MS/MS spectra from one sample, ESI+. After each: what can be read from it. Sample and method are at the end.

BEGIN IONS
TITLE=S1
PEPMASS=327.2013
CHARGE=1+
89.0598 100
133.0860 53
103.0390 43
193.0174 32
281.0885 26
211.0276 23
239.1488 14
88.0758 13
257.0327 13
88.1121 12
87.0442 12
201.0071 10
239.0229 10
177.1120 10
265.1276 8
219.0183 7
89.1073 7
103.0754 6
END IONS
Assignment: Tentatively heptaethylene glycol, OCCOCCOCCOCCOCCOCCOCCO (C14H30O8, [M+H]+). Likely class: Organooxygen compounds. Eluted at 0.9 min.
Peak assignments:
- 87.0442 = C4H7O2+
- 89.0598 = C4H9O2+
- 103.0390 = C4H7O3+
- 103.0754 = C5H11O2+
- 177.1120 = C8H17O4+
- 239.1488 = C10H23O6+
- 265.1276 = C11H21O7+
Possible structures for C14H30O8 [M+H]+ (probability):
- 58% heptaethylene glycol, OCCOCCOCCOCCOCCOCCOCCO
- 42% other

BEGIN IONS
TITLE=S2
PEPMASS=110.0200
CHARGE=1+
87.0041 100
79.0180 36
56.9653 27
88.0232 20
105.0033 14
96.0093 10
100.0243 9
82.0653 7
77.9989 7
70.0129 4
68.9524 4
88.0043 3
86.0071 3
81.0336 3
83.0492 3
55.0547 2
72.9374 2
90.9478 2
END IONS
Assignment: Likely magnesium adduct ion: MgC2H4N3O+. This scan alone may not settle the call. Eluted at 0.9 min.

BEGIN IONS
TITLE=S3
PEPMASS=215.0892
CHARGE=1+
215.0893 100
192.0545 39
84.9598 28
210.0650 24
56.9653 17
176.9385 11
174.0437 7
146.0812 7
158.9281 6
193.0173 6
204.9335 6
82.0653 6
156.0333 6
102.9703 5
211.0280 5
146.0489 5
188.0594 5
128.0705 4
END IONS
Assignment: Reads as inorganic or metal-containing ion. This scan alone may not settle the call. Eluted at 0.9 min.

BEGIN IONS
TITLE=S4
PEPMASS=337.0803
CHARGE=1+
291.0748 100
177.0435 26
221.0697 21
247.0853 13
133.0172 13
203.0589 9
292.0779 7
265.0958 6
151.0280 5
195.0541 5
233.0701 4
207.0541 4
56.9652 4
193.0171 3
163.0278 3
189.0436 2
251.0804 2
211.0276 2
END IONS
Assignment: Reads as metal adduct ion. Eluted at 0.9 min.

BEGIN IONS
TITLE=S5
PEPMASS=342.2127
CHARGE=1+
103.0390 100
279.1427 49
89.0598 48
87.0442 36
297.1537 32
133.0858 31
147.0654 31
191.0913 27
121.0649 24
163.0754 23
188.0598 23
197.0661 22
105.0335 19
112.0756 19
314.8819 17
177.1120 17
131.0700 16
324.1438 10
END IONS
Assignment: C14H32NO8+; most likely C14H28O8 as [M+NH4]+. No structure assigned. Eluted at 0.9 min.
Peak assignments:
- 87.0442 = C4H7O2+
- 89.0598 = C4H9O2+
- 103.0390 = C4H7O3+
- 105.0335 = C7H5O+
- 121.0649 = C8H9O+
- 131.0700 = C6H11O3+
- 147.0654 = C6H11O4+
- 163.0754 = C10H11O2+
- 177.1120 = C8H17O4+
- 197.0661 = C6H13O7+
- 279.1427 = C12H23O7+
- 297.1537 = C12H25O8+
Possible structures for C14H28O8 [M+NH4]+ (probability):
- 7% CCOC(=O)COCCOCCOCCOCCOCCO
- 5% CCOC(COCCOCCOCCOCC(=O)O)OCC (in silico)
- 88% other

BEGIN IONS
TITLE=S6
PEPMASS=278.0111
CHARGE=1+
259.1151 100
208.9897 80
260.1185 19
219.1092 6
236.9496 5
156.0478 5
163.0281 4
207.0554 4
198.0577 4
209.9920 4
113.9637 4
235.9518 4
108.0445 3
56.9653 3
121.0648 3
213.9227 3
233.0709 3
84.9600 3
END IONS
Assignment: Likely iron adduct ion: FeC8H15N2O3Cl+. Eluted at 0.9 min.

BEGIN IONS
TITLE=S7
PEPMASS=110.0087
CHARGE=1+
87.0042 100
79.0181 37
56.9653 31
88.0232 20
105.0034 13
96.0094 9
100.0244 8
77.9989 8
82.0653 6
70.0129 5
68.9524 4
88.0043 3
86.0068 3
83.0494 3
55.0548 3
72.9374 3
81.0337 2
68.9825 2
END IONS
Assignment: Likely magnesium adduct ion: MgC3H4NO2+. Eluted at 1.0 min.

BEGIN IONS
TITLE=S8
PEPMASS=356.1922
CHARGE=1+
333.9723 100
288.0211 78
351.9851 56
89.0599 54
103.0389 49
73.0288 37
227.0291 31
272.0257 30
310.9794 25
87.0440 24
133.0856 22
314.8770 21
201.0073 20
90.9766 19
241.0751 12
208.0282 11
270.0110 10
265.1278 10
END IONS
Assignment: Ion formula C15H26N5O5+; adduct and structure open. This scan alone may not settle the call. Some main peaks are unassigned, so the spectrum may be mixed. Eluted at 1.0 min.

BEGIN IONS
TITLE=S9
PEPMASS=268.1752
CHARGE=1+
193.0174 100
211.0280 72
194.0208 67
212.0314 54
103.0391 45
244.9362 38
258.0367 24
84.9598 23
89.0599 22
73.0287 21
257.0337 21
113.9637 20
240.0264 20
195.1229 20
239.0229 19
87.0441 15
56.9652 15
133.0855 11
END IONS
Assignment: Ion formula probably C11H26NO6+. This spectrum alone may not be enough to confirm it. Some main peaks are unassigned, so the spectrum may be mixed. Eluted at 1.0 min.

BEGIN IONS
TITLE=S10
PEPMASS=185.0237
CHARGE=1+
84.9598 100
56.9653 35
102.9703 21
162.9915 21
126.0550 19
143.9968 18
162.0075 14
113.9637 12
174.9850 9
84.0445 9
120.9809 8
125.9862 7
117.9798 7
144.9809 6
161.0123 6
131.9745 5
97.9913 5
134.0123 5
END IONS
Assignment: Likely calcium adduct ion: CaC5H9N2O3+. Eluted at 1.0 min.

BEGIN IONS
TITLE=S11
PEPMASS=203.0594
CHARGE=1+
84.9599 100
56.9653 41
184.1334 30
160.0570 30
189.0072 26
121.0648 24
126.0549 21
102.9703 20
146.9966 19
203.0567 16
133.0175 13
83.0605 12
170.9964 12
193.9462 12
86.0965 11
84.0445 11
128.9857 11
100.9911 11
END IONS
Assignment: Likely calcium adduct ion: CaC7H15O4+. Eluted at 1.0 min.

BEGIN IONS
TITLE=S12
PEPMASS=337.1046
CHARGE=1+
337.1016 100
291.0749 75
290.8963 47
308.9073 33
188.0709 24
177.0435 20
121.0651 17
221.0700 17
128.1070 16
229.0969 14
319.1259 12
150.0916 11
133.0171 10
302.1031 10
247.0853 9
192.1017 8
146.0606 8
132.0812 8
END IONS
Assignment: By mass alone: 150.0916 C9H12NO+, 132.0812 C9H10N+, 128.1070 C7H14NO+, 121.0651 C8H9O+. Eluted at 1.0 min.

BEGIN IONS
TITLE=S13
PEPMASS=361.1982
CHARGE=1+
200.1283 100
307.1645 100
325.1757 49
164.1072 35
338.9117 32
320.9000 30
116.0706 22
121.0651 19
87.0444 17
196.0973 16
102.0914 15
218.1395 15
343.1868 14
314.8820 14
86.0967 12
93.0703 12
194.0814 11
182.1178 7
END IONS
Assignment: Ion formula probably C16H29N2O7+. This scan alone may not settle the call. Eluted at 1.0 min.
Peak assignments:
- 86.0967 = C5H12N+
- 87.0444 = C4H7O2+
- 93.0703 = C7H9+
- 102.0914 = C5H12NO+
- 116.0706 = C5H10NO2+
- 121.0651 = C8H9O+
- 164.1072 = C10H14NO+
- 182.1178 = C10H16NO2+
- 194.0814 = C10H12NO3+
- 196.0973 = C10H14NO3+
- 200.1283 = C10H18NO3+
- 218.1395 = C10H20NO4+
- 307.1645 = C16H23N2O4+
- 325.1757 = C16H25N2O5+
- 343.1868 = C16H27N2O6+

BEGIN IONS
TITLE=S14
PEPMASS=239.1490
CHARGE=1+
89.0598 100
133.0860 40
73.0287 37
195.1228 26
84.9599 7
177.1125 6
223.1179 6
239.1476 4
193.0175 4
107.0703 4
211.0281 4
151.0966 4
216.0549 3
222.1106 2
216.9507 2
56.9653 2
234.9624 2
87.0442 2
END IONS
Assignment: Likely pentaethylene glycol, OCCOCCOCCOCCOCCO (C10H22O6, [M+H]+). Likely class: Organooxygen compounds. Eluted at 1.0 min.
Peak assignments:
- 73.0287 = C3H5O2+
- 89.0598 = C4H9O2+ from *CCOCCO
- 107.0703 = C4H11O3+ from *OCCOCCO
- 177.1125 = C8H17O4+ from *CCOCCOCCOCCO
- 195.1228 = C8H19O5+
- 223.1179 = C9H19O6+
- 239.1476 = C10H23O6+ precursor
Possible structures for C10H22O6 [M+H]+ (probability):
- 87% pentaethylene glycol, OCCOCCOCCOCCOCCO
- 13% other

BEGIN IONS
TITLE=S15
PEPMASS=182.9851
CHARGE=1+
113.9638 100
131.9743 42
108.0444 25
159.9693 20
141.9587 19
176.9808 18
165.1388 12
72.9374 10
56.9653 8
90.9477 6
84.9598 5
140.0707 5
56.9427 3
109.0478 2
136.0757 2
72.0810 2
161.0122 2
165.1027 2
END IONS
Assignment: Reads as inorganic or metal-containing ion. Eluted at 1.0 min.

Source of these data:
Source: Homo sapiens
Acquired on: Q Exactive
Study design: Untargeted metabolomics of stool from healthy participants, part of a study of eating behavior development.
Clinical group: healthy
Extract: ethanol-water (9:1)
Material: stool
Method: C18 RP-UHPLC, Q Exactive, positive mode
Title: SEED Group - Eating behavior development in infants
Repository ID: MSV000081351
